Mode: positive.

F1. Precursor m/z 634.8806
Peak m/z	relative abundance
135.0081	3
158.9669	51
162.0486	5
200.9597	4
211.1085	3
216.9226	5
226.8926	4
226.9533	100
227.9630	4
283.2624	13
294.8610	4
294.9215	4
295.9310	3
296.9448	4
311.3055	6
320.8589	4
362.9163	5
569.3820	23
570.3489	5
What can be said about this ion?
Likely inorganic or metal-containing ion. (p = 0.80). It comes off at 9.4 min.

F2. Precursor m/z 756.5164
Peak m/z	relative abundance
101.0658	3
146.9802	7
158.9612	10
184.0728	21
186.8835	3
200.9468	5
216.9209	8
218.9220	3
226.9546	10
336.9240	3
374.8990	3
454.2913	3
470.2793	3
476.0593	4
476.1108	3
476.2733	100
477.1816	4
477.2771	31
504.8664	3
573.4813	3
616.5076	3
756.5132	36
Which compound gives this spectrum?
Tentative composition C41H75NO9P+. A better scan would help confirm this. It comes off at 8.7 min.

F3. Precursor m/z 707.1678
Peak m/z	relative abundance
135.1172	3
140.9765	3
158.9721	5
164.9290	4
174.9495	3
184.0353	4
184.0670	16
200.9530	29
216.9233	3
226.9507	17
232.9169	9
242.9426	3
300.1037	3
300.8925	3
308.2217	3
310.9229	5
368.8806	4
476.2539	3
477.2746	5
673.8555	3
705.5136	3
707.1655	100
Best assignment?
Likely siloxane background ion. A better scan would help confirm this. (p = 0.93). It comes off at 8.6 min.

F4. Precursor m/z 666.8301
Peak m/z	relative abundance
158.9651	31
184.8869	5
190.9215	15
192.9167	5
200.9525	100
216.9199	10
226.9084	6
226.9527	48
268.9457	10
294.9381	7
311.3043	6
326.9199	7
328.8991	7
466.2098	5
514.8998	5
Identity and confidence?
Likely inorganic or metal-containing ion. (p = 0.80). It comes off at 9.2 min.

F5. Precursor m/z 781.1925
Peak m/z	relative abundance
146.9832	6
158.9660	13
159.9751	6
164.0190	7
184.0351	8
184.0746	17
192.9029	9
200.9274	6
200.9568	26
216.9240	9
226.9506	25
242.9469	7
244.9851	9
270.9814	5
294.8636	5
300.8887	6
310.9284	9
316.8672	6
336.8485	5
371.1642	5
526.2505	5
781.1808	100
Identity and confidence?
Likely siloxane background ion. A better scan would help confirm this. (p = 0.93). It comes off at 9.0 min.

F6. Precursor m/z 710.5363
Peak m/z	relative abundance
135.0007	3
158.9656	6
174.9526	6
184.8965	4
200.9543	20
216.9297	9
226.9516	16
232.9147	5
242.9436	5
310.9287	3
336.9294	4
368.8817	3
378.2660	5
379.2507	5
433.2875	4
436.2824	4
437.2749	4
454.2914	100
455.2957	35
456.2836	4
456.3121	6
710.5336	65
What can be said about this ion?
Ion C42H73NNaO6+, likely [M+Na]+ of C42H73NO6; structure open. (p = 0.75). It comes off at 9.0 min.
Ranked candidates for C42H73NO6 [M+Na]+: CCCCCCCCCCCCCCCC(=O)OC1CCC2(C)C(CCC3C2CC(O)C2(C)C(C(C)CCC(=O)NCC(=O)O)CCC32)C1 39%; CCCCCCCCCCCCCCCC(=O)OC1CC2C(CCC3CC(O)CCC32C)C2CCC(C(C)CCC(=O)NCC(=O)O)C12C (in silico) 4%; CCCCCCCCCCCCCCCC(=O)OC1CC2CC(O)CCC2(C)C2CCC3(C)C(C(C)CCC(=O)NCC(=O)O)CCC3C12 (in silico) 4%; other 53%
Fragment ions: 379.2507: C22H35O5+; 454.2914: C26H41NNaO4+; 710.5336: C42H73NNaO6+ (precursor)

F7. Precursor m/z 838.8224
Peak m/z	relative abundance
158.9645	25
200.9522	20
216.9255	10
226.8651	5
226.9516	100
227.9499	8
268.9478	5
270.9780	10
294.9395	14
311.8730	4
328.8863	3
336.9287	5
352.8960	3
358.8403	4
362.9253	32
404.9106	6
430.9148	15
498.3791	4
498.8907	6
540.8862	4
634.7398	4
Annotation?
Reads as salt cluster ion (C9H8O17F12P2Na7+). (p = 0.76). It comes off at 9.4 min.

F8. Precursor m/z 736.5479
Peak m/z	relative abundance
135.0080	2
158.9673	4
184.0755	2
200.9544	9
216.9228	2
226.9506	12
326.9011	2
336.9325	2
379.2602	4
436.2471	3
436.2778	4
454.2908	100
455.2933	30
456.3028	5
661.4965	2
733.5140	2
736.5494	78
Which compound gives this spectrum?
Ion C44H75NNaO6+, likely [M+Na]+ of C44H75NO6; structure open. (p = 0.78). It comes off at 9.0 min.
Ranked candidates for C44H75NO6 [M+Na]+: CCCCCCCCC=CCCCCCCCC(=O)OC1CCC2(C)C(CCC3C2CC(O)C2(C)C(C(C)CCC(=O)NCC(=O)O)CCC32)C1 (in silico) 14%; CCCCCCCCC=CCCCCCCCC(=O)OC1CC2CC(O)CCC2(C)C2CCC3(C)C(C(C)CCC(=O)NCC(=O)O)CCC3C12 (in silico) 4%; CCCCCCCCC=CCCCCCCCC(=O)OC1CC2C(CCC3CC(O)CCC32C)C2CCC(C(C)CCC(=O)NCC(=O)O)C12C (in silico) 3%; other 79%
Fragment ions: 454.2908: C26H41NNaO4+; 736.5494: C44H75NNaO6+ (precursor)

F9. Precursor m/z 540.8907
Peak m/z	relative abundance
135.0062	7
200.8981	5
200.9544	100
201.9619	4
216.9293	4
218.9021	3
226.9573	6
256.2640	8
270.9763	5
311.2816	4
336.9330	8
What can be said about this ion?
Likely inorganic or metal-containing ion. (p = 0.80). It comes off at 9.3 min.

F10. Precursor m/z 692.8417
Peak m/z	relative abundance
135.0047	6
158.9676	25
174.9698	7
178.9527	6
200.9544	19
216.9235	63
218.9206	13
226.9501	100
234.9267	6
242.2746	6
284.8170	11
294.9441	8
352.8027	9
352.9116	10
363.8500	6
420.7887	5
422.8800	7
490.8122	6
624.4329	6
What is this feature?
Likely inorganic or metal-containing ion. (p = 0.80). It comes off at 8.9 min.

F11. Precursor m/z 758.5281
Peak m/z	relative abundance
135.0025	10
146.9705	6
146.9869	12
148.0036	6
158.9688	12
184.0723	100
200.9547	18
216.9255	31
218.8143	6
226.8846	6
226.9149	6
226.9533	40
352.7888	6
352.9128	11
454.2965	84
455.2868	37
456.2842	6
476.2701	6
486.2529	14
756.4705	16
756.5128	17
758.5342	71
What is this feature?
Tentative composition C41H77NO9P+. It comes off at 8.6 min.
Fragment ions: 158.9688: CH4O7P+; 454.2965: C21H45NO7P+; 758.5342: C41H77NO9P+ (precursor)

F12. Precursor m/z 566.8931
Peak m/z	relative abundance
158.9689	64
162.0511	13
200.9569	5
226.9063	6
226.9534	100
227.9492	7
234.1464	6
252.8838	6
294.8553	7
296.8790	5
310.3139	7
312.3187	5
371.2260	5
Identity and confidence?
Reads as salt cluster ion (C8O8F12Na5+). (p = 0.53). It comes off at 9.0 min.

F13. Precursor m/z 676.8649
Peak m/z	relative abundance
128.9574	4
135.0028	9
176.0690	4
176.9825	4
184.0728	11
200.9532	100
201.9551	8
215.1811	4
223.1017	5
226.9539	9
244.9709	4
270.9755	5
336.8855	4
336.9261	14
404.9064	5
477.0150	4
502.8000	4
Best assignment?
Likely inorganic or metal-containing ion. (p = 0.80). It comes off at 8.4 min.

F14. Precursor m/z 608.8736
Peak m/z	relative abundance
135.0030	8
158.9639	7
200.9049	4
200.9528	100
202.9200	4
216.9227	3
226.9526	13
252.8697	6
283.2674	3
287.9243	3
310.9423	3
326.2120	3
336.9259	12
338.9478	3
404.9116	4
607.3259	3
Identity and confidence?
Likely inorganic or metal-containing ion. (p = 0.80). It comes off at 9.1 min.

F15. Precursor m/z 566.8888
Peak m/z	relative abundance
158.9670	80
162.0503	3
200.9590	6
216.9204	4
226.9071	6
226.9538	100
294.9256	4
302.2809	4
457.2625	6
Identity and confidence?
Likely inorganic or metal-containing ion. (p = 0.80). It comes off at 9.4 min.

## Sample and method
Source given for the study: animalia
Instrument: maXis
Preparation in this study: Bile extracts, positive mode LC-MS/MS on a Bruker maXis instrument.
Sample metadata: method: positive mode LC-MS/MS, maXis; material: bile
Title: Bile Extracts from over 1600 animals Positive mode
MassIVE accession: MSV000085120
